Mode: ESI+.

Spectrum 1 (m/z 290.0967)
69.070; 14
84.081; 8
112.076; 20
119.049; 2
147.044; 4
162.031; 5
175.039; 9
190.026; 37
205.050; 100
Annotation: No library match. No formula scored well. By mass alone: 112.076 C6H10NO+, 84.081 C5H10N+, 69.070 C5H9+. Retention 581 s.

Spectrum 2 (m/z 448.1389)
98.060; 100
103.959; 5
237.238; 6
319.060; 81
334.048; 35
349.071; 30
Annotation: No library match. Candidate ion formulas, none certain: C25H22NO7+, score 0.68. Under C25H22NO7+: main product ions: 349.071 C20H13O6+, 319.060 C19H11O5+, 98.060 C5H8NO+. Retention 572 s.

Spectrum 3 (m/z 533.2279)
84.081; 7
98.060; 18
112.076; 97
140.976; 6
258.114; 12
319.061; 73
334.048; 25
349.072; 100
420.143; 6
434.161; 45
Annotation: Best ion formula, uncertain: C30H33N2O7+. Confidence 0.60. Retention 577 s.
Peaks: 84.081: C5H10N+ | 98.060: C5H8NO+ | 112.076: C6H10NO+ | 258.114: C18H14N2+• | 319.061: C19H11O5+ | 420.143: C24H22NO6+ | 434.161: C28H22N2O3+•

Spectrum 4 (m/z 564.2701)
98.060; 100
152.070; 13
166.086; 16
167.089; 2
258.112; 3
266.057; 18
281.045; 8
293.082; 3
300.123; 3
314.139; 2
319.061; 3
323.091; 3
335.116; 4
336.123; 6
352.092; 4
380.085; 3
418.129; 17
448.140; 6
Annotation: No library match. Candidate ion formulas, none certain: C31H38N3O7+, score 0.26. By mass alone: 166.086 C9H12NO2+, 152.070 C8H10NO2+, 98.060 C5H8NO+. Retention 574 s.

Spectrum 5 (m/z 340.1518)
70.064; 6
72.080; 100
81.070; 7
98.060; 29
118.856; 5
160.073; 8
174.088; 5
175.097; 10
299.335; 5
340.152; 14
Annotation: Best ion formula, uncertain: C18H23NNaO4+. Confidence 0.51. Retention 581 s.
Peaks: 70.064: C4H8N+ | 72.080: C4H10N+ | 81.070: C6H9+ | 98.060: C5H8NO+ | 160.073: C8H11NNaO+ | 174.088: C9H13NNaO+ | 175.097: C8H15O4+ | 340.152: precursor

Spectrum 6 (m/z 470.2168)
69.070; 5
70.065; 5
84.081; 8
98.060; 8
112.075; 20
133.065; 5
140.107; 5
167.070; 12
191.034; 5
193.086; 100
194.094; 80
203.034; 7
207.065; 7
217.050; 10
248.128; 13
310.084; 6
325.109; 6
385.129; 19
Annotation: Likely formula C26H31NO7 ([M+H]+, ion C26H32NO7+). Confidence 0.82. Retention 575 s.
Peaks: 69.070: C5H9+ | 70.065: C4H8N+ | 84.081: C5H10N+ | 98.060: C5H8NO+ | 112.075: C6H10NO+ | 133.065: C9H9O+ | 140.107: C8H14NO+ | 167.070: C9H11O3+ | 191.034: C10H7O4+ | 193.086: C11H13O3+ | 194.094: C11H14O3+• | 203.034: C11H7O4+ | 207.065: C11H11O4+ | 248.128: C14H18NO3+

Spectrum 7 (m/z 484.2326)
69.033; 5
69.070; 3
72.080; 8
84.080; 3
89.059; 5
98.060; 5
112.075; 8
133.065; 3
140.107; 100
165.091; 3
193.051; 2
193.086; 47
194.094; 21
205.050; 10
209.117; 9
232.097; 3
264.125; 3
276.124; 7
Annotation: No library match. Candidate ion formulas, none certain: C27H34NO7+, score 0.87. Under C27H34NO7+: main product ions: 209.117 C12H17O3+, 205.050 C11H9O4+, 193.086 C11H13O3+, 140.107 C8H14NO+, 112.075 C6H10NO+, 98.060 C5H8NO+, 72.080 C4H10N+, 69.033 C4H5O+. Retention 583 s.

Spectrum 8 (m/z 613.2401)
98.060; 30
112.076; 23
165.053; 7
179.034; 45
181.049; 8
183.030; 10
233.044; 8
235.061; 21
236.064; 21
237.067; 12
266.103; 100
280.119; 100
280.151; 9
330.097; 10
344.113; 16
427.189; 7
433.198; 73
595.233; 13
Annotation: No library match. No formula scored well. By mass alone: 112.076 C6H10NO+, 98.060 C5H8NO+. Retention 586 s.

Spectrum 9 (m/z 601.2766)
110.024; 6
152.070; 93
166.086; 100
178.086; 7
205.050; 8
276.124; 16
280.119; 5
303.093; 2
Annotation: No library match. No formula scored well. By mass alone: 166.086 C9H12NO2+, 152.070 C8H10NO2+, 110.024 C5H4NO2+. Retention 563 s.

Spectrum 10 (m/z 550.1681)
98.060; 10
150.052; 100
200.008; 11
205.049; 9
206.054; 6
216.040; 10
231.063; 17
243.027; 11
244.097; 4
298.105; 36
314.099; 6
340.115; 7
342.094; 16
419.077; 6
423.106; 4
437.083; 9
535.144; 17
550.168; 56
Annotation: Best ion formula, uncertain: C27H29NNaO10+. Confidence 0.59. Retention 572 s.
Peaks: 98.060: C5H8NO+ | 150.052: C6H9NNaO2+ | 200.008: C9H5NaO4+• | 205.049: C11H9O4+ | 216.040: C10H9NaO4+• | 231.063: C11H12NaO4+ | 243.027: C11H8NaO5+ | 244.097: C14H14NO3+ | 298.105: C15H17NNaO4+ | 314.099: C15H17NNaO5+ | 340.115: C17H19NNaO5+ | 342.094: C16H17NNaO6+ | 423.106: C23H19O8+ | 437.083: C21H18NaO9+ | 535.144: C26H26NNaO10+• | 550.168: precursor
Chance of each structure for C27H29NO10 [M+Na]+: Esorubicin, COc1cccc2c1C(=O)c1c(O)c3c(c(O)c1C2=O)CC(O)(C(=O)CO)CC3OC1CC(N)CC(C)O1: 0.19 | not listed: 0.81

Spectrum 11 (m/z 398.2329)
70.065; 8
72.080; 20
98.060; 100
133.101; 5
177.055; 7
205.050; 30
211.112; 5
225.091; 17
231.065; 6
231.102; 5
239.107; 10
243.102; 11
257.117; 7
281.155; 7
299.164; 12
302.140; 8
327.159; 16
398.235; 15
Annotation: Best ion formula, uncertain: C24H32NO4+. Confidence 0.65. Retention 583 s.
Peaks: 70.065: C4H8N+ | 72.080: C4H10N+ | 98.060: C5H8NO+ | 133.101: C10H13+ | 177.055: C10H9O3+ | 205.050: C11H9O4+ | 211.112: C15H15O+ | 225.091: C15H13O2+ | 231.065: C13H11O4+ | 231.102: C14H15O3+ | 239.107: C16H15O2+ | 243.102: C15H15O3+ | 257.117: C16H17O3+ | 299.164: C19H23O3+ loss of C5H9NO | 327.159: C20H23O4+ loss of C4H9N | 398.235: precursor

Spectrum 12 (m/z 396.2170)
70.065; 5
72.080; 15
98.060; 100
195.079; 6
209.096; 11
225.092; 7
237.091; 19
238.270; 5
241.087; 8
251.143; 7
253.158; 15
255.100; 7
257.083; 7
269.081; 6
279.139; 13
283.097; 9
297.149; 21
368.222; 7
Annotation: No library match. No formula scored well. By mass alone: 98.060 C5H8NO+, 72.080 C4H10N+, 70.065 C4H8N+. Retention 583 s.

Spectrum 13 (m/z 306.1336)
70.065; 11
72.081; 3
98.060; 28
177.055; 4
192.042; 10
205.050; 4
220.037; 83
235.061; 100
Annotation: The ion is C16H20NO5+. Confidence 1.00. Retention 570 s.
Peaks: 70.065: C4H8N+ | 98.060: C5H8NO+ | 192.042: C10H8O4+• | 220.037: C11H8O5+•

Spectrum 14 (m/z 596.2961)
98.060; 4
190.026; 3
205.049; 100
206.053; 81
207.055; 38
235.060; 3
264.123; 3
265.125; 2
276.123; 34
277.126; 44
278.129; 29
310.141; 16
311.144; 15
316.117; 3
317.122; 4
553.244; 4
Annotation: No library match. Candidate ion formulas, none certain: C32H42N3O8+, score 0.21. Retention 567 s.

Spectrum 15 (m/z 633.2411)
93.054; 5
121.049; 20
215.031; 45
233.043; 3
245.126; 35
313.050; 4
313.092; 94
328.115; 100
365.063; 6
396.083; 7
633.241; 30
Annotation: Tentatively COc1c(C=CC(=O)N2CCCC2)cc2c(c1OC)OCO2 or a related isomer (C16H19NO5, [2M+Na]+). This ion alone may not settle the call. Confidence 0.50. Retention 567 s.
Peaks: 93.054: C3H9O3+ | 121.049: C4H9O4+ | 215.031: C10H8NaO4+ | 245.126: C12H18N2NaO2+ | 313.092: C14H17O8+ | 328.115: C16H19NNaO5+ | 365.063: C18H14NaO7+ | 396.083: C22H15NNaO5+ | 633.241: precursor

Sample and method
Organism or sample type: Piper
MS platform: Orbitrap ID-X
Preparation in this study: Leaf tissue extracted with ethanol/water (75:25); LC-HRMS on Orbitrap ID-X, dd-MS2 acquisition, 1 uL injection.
Sample metadata: material: leaf; extract: ethanol/water 75:25; method: LC-HRMS Orbitrap ID-X, dd-MS2, 1 uL injection
Project: Piper Plants LC-HRMS Screening
